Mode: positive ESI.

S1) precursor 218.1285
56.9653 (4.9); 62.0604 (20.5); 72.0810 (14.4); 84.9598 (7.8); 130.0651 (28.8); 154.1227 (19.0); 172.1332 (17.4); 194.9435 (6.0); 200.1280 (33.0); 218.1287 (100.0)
Best ion formula, uncertain: C12H16N3O+. The call may need more than this one scan. Retention time: 1.2 min.

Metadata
Organism or sample type: Homo sapiens
Mass spectrometer: Q Exactive
Study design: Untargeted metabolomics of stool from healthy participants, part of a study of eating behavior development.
Material: stool
Method: C18 RP-UHPLC, Q Exactive, positive mode
Extract: ethanol-water (9:1)
Clinical group: healthy
Data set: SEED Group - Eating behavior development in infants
